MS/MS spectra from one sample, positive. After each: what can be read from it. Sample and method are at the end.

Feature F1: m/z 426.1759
57.0706 [82][C4H9+] 70.0659 [51] 74.0970 [1000] 95.0493 [54][C6H7O+] 98.0603 [43] 100.0771 [37] 131.0852 [37] 145.1012 [39] 154.0493 [40] 173.0963 [43][C12H13O+] 175.0740 [38] 188.1059 [38] 274.1095 [43] 297.1570 [69] 302.1390 [42][C17H20NO4+] 328.2411 [45] 348.1093 [120][C17H18NO7+ loss of C3H10O2] 408.2022 [65]
Call: Ion formula probably C20H28NO9+. Retention time: 3.5 min.

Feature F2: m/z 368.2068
70.0659 [68][C4H8N+] 72.0812 [59][C4H10N+] 74.0970 [663][C4H12N+] 107.0862 [59][C8H11+] 219.8624 [122] 234.1127 [61][C13H16NO3+] 244.0976 [57] 272.0949 [56] 276.1237 [63] 276.1569 [60] 290.1026 [77] 294.1710 [81][C16H24NO4+ loss of C3H6O2] 308.1154 [85] 318.0989 [73] 336.1102 [81] 350.1183 [57] 350.1618 [70] 368.2084 [1000][precursor]
Call: Ion formula probably C19H30NO6+. Retention time: 2.8 min.

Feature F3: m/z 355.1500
59.0499 [424][C3H7O+] 74.0971 [93][C4H12N+] 89.0602 [433][C4H9O2+] 105.0699 [45][C8H9+] 109.0652 [55][C7H9O+] 117.0549 [1000][C5H9O3+] 133.0858 [98][C6H13O3+] 136.0755 [45][C8H10NO+] 159.0798 [46][C11H11O+] 164.0707 [83][C9H10NO2+] 175.0748 [46][C11H11O2+] 189.0907 [66][C12H13O2+] 203.1063 [51][C13H15O2+] 231.1022 [57][C14H15O3+] 277.1131 [49] 281.1560 [65] 323.1219 [61] 337.1358 [52]
Call: Ion formula probably C16H23N2O7+. Retention time: 3.3 min.

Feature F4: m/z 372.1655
57.0706 [82][C4H9+] 74.0971 [1000][C4H12N+] 109.0654 [54][C7H9O+] 112.1123 [62][C7H14N+] 119.0859 [51][C9H11+] 121.0651 [53][C8H9O+] 135.0805 [51][C9H11O+] 145.0227 [59] 189.0912 [60][C12H13O2+] 217.0864 [59] 231.1016 [80][C14H15O3+] 249.1120 [58][C14H17O4+] 259.0971 [73][C15H15O4+] 277.1071 [80][C15H17O5+ loss of C2H9NO3] 291.1214 [48] 305.1018 [55][C16H17O6+ loss of CH9NO2] 337.1276 [68] 340.1374 [73]
Call: Ion formula probably C17H26NO8+. Retention time: 4.6 min.

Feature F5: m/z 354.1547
59.0499 [415][C3H7O+] 74.0970 [577][C4H12N+] 75.0447 [301][C3H7O2+] 85.0289 [157][C4H5O2+] 87.0446 [529][C4H7O2+] 89.0238 [219][C3H5O3+] 103.0395 [278][C4H7O3+] 147.0653 [710][C6H11O4+] 202.0859 [342][C12H12NO2+] 208.1191 [1000][C8H18NO5+] 222.1346 [329][C9H20NO5+] 230.0826 [247] 250.1302 [686] 262.1093 [242] 276.0886 [254] 290.1025 [406][C15H16NO5+ loss of C2H8O2] 308.1137 [147][C15H18NO6+ loss of C2H6O] 322.1286 [415][C16H20NO6+ loss of CH4O]
Call: Ion formula probably C17H24NO7+. Retention time: 3.8 min.

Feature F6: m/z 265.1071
119.0858 [199][C9H11+] 131.0854 [199][C10H11+] 133.1013 [213][C10H13+] 135.0805 [189][C9H11O+] 145.0650 [217][C10H9O+] 145.1015 [174][C11H13+] 159.0806 [288][C11H11O+] 163.0753 [251][C10H11O2+] 177.0910 [383][C11H13O2+ loss of C3H4O3] 187.0753 [237][C12H11O2+ loss of C2H6O3] 187.1120 [198][C13H15O+ loss of CH2O4] 191.0343 [344][C10H7O4+ loss of C4H10O] 191.0697 [215][C11H11O3+ loss of C3H6O2] 191.1060 [193][C12H15O2+ loss of C2H2O3] 201.0184 [1000] 205.0502 [195][C11H9O4+ loss of C3H8O] 205.0850 [483] 205.1206 [273]
Call: Ion formula C14H17O5+; adduct and structure open. Retention time: 5.4 min.

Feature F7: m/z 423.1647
74.0969 [466] 109.0649 [286][C7H9O+] 173.0962 [297][C12H13O+] 187.0761 [285][C12H11O2+] 189.0912 [305][C12H13O2+] 197.0971 [289][C14H13O+] 201.0911 [354][C13H13O2+] 213.0916 [298][C14H13O2+] 215.1070 [318][C14H15O2+] 239.1074 [312][C16H15O2+] 243.1015 [412][C15H15O3+] 257.1174 [372][C16H17O3+] 271.0972 [284][C16H15O4+] 285.1121 [404][C17H17O4+] 299.1277 [349][C18H19O4+] 313.1070 [285][C18H17O5+] 345.1336 [303][C19H21O6+ loss of C2H6O3] 423.1680 [1000][precursor]
Call: Ion formula probably C21H27O9+. Retention time: 5.7 min.

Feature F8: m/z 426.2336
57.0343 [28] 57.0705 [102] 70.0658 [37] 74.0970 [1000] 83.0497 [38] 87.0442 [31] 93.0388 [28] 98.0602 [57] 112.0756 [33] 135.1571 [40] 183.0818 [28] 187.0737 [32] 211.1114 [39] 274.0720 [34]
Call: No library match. Formula: undetermined. Fragments with one fitting formula: 98.0602 C5H8NO+, 74.0970 C4H12N+. Retention time: 2.9 min.

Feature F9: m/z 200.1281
69.0341 [29] 70.0657 [116][C4H8N+] 83.0862 [21] 85.0654 [35] 98.0969 [50][C6H12N+] 108.0811 [25] 109.0651 [85][C7H9O+ loss of C3H9NO2] 126.0915 [1000][C7H12NO+ loss of C3H6O2] 128.9510 [37] 140.1070 [47][C8H14NO+ loss of C2H4O2] 141.0911 [26] 146.9612 [21] 150.0915 [28] 158.1177 [103][C8H16NO2+ loss of C2H2O] 168.1018 [56][C9H14NO2+ loss of CH4O] 172.9537 [20] 200.1278 [23][precursor]
Call: C10H18NO3+; most likely C10H17NO3 as [M+H]+. No structure assigned. Retention time: 3.8 min.

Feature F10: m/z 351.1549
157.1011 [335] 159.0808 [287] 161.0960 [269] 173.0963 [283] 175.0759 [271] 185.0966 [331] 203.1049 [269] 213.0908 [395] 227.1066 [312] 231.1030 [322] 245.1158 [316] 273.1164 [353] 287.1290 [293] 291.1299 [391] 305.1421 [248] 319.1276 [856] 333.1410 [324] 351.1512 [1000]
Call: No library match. Formula: undetermined. Fragments with one fitting formula: 161.0960 C11H13O+, 157.1011 C12H13+. Retention time: 3.8 min.

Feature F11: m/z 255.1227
93.0704 [238][C7H9+] 107.0859 [352][C8H11+] 109.0652 [151][C7H9O+] 121.0650 [386][C8H9O+] 135.0440 [153][C8H7O2+] 135.0806 [677][C9H11O+] 149.0599 [169][C9H9O2+] 149.0962 [269][C10H13O+] 163.0396 [177] 163.0752 [739][C10H11O2+ loss of C3H8O3] 167.0701 [214][C9H11O3+ loss of C4H8O2] 177.0549 [149][C10H9O3+ loss of C3H10O2] 177.0914 [363][C11H13O2+ loss of C2H6O3] 181.0857 [248][C10H13O3+ loss of C3H6O2] 191.0706 [196][C11H11O3+ loss of C2H8O2] 195.0656 [175][C10H11O4+ loss of C3H8O] 195.1007 [811] 223.0964 [1000][C12H15O4+ loss of CH4O]
Call: C13H19O5+; most likely C13H18O5 as [M+H]+. No structure assigned. Retention time: 5.0 min.

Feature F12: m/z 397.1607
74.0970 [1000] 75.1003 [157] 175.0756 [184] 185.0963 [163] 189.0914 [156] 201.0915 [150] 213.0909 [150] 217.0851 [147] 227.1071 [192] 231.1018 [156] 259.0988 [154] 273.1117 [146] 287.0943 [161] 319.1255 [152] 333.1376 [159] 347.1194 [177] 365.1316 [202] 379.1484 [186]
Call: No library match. Formula: undetermined. Fragments with one fitting formula: 74.0970 C4H12N+. Retention time: 3.5 min.

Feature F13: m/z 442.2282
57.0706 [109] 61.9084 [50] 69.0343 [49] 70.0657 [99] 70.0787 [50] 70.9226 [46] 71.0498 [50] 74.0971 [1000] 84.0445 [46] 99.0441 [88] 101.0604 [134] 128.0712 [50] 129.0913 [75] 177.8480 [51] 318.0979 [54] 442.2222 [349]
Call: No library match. Formula: undetermined. Fragments with one fitting formula: 129.0913 C7H13O2+, 101.0604 C5H9O2+, 99.0441 C5H7O2+, 70.0657 C4H8N+. Retention time: 3.1 min.

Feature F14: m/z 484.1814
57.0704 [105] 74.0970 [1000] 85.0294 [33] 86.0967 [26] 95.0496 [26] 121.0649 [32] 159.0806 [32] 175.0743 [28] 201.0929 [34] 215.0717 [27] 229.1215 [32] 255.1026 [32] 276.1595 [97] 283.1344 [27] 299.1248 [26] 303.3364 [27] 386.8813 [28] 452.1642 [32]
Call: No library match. Formula: undetermined. Fragments with one fitting formula: 74.0970 C4H12N+, 57.0704 C4H9+. Retention time: 4.4 min.

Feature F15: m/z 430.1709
57.0707 [101][C4H9+] 74.0971 [1000] 83.0498 [35] 109.0649 [33] 159.0801 [28] 161.0599 [28] 185.0957 [27] 203.1068 [27] 215.1061 [33] 229.0860 [35] 243.1022 [34] 261.1117 [28] 289.1083 [31] 317.1021 [30] 317.1395 [30] 321.0954 [31] 335.1125 [51][C17H19O7+ loss of C2H9NO3] 353.1223 [31]
Call: Ion formula probably C19H28NO10+. This ion alone may not settle the call. Retention time: 4.5 min.

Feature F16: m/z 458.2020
57.0705 [101][C4H9+] 74.0970 [1000] 145.1013 [22] 159.0802 [26] 173.0958 [22] 201.0905 [22] 217.0856 [27] 219.8393 [24] 257.1171 [33] 271.0965 [30] 285.1115 [33] 288.2322 [22] 303.1223 [32] 306.2422 [125] 331.1174 [26] 345.1336 [36] 363.1429 [33] 409.1472 [22]
Call: Ion formula probably C21H32NO10+. Retention time: 5.6 min.

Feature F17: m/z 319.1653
136.0757 [71][C8H10NO+] 143.0859 [61][C11H11+] 145.1014 [57][C11H13+] 157.1017 [62][C12H13+] 164.0714 [119][C9H10NO2+] 171.1166 [56][C13H15+] 173.0962 [56][C12H13O+] 185.0966 [67][C13H13O+] 199.0756 [56][C13H11O2+] 213.1020 [124][C13H13N2O+] 214.1093 [83] 227.1165 [92] 259.1046 [81] 259.1437 [86][C15H19N2O2+ loss of C2H4O2] 273.1169 [63] 287.1010 [80] 287.1386 [1000][C16H19N2O3+ loss of CH4O] 319.1657 [906][precursor]
Call: C17H23N2O4+; most likely C17H22N2O4 as [M+H]+. No structure assigned. Retention time: 3.2 min.

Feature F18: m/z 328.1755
74.0970 [768][C4H12N+] 83.0499 [297][C5H7O+] 107.0859 [201][C8H11+] 145.1014 [239][C11H13+] 159.0804 [164][C11H11O+] 173.0955 [326][C12H13O+] 190.1223 [268][C12H16NO+] 201.0913 [201][C13H13O2+] 208.0963 [271][C11H14NO3+] 218.1172 [339][C13H16NO2+] 236.0925 [220] 236.1281 [399][C13H18NO3+ loss of C3H8O3] 246.1444 [707] 250.1093 [250] 250.1439 [1000][C14H20NO3+ loss of C2H6O3] 268.1182 [230][C13H18NO5+ loss of C3H8O] 282.1706 [289][C15H24NO4+ loss of CH2O2] 296.1133 [214]
Call: C16H26NO6+; most likely C16H25NO6 as [M+H]+. No structure assigned. Retention time: 4.1 min.

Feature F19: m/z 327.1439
105.0703 [403][C8H9+] 119.0858 [395][C9H11+] 135.0807 [401][C9H11O+] 147.0805 [546][C10H11O+] 161.0601 [414][C10H9O2+] 161.0960 [761][C11H13O+] 175.0757 [674][C11H11O2+] 179.0705 [412][C10H11O3+] 189.0912 [1000][C12H13O2+] 193.0854 [478][C11H13O3+] 203.1066 [542][C13H15O2+] 207.0651 [415][C11H11O4+] 207.1003 [610] 217.0862 [677][C13H13O3+] 221.1163 [560] 231.1019 [459][C14H15O3+ loss of C2H8O4] 235.0951 [603] 249.1105 [580]
Call: C16H23O7+; most likely C16H22O7 as [M+H]+. No structure assigned. Retention time: 5.2 min.

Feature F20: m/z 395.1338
74.0969 [892] 109.0651 [452][C7H9O+] 157.1014 [423][C12H13+] 185.0964 [452][C13H13O+] 187.0754 [499][C12H11O2+] 201.0908 [478][C13H13O2+] 215.1058 [626] 227.1062 [421][C15H15O2+] 229.0871 [445][C14H13O3+] 243.1022 [547][C15H15O3+] 257.0822 [425][C15H13O4+] 257.1177 [482][C16H17O3+] 271.0969 [676][C16H15O4+] 317.1068 [485] 335.1201 [440] 363.1089 [678][C18H19O8+ loss of CH4O] 377.1276 [455] 395.1279 [1000]
Call: Ion formula probably C19H23O9+. Retention time: 3.7 min.

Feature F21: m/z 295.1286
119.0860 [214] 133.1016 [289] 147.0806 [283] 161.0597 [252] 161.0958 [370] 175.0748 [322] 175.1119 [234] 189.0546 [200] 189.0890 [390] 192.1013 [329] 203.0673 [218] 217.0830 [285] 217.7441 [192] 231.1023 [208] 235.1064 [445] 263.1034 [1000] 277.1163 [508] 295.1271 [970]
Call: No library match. Formula: undetermined. Neutral losses: CH4O to 263.1034, C6H6 to 217.0830. Fragments with one fitting formula: 133.1016 C10H13+, 119.0860 C9H11+. Retention time: 3.5 min.

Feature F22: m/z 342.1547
74.0971 [1000][C4H12N+] 81.0704 [124][C6H9+] 110.0604 [116][C6H8NO+] 145.1012 [107][C11H13+] 182.0500 [486] 183.0524 [457][C8H9NO4+•] 208.0288 [331] 209.0315 [476][C9H7NO5+•] 219.1025 [124][C13H15O3+] 222.0767 [105][C11H12NO4+] 232.0973 [119][C13H14NO3+] 236.0945 [117] 264.0898 [103] 264.1226 [165][C14H18NO4+ loss of C2H6O3] 279.1225 [116][C15H19O5+ loss of CH5NO2] 292.1196 [111] 307.1184 [130][C16H19O6+ loss of H2O + NH3] 310.1346 [163]
Call: Ion formula probably C16H24NO7+. Retention time: 3.9 min.

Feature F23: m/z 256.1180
81.0704 [22] 96.0812 [109][C6H10N+] 124.0759 [1000][C7H10NO+] 136.0394 [22] 136.0755 [59][C8H10NO+] 154.0864 [29] 164.0701 [80][C9H10NO2+ loss of C3H8O3] 168.0661 [24] 182.0808 [111][C9H12NO3+ loss of C3H6O2] 196.0970 [251][C10H14NO3+ loss of C2H4O2] 224.0931 [21] 256.1158 [28][precursor]
Call: C12H18NO5+; most likely C12H17NO5 as [M+H]+. No structure assigned. Retention time: 4.6 min.

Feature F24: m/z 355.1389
74.0972 [203] 109.0649 [172][C7H9O+] 147.0808 [174][C10H11O+] 161.0963 [221][C11H13O+] 173.0963 [201][C12H13O+] 175.0734 [243] 189.0915 [271][C12H13O2+] 203.0826 [229] 217.0859 [377][C13H13O3+] 231.0999 [257] 235.1056 [246] 245.0811 [197][C14H13O4+] 259.0970 [166][C15H15O4+ loss of C2H8O4] 263.1029 [1000] 277.1076 [220][C15H17O5+ loss of C2H6O3] 291.0960 [750] 295.1279 [259] 323.1236 [453]
Call: Ion formula probably C17H23O8+. Retention time: 4.7 min.
Chance of each structure for C17H22O8 [M+H]+: CC(=O)OCC1=C2C(=CC3(C)CCC(O)(O3)C(C)(O)CC2O)OC1=O: 19% | C=C1C(=O)OC2C1CC(OC(C)=O)C(C)(O)C1(O)C(O)C3OC3(C)C21: 5% | not listed: 76%

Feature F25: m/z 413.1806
69.0342 [244][C4H5O+] 74.0971 [1000] 83.0498 [226][C5H7O+] 159.0804 [250][C11H11O+] 173.0968 [274][C12H13O+] 187.0754 [257][C12H11O2+] 189.0912 [233][C12H13O2+] 201.0916 [242][C13H13O2+] 202.1593 [316] 203.1629 [433] 205.0862 [245][C12H13O3+] 213.0914 [227][C14H13O2+] 215.1065 [257][C14H15O2+] 229.0838 [277] 243.1006 [231] 257.1170 [229] 275.0930 [273] 303.0864 [227]
Call: Ion formula probably C20H29O9+. Retention time: 5.4 min.

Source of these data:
Source given for the study: environmental samples
Acquired on: Q Exactive HF
Preparation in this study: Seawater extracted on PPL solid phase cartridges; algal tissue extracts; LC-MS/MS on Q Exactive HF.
Sample: water position: Mid_water; material: seawater dissolved organic matter; extract: PPL solid phase extraction; setting: kelp forest site 1
Study: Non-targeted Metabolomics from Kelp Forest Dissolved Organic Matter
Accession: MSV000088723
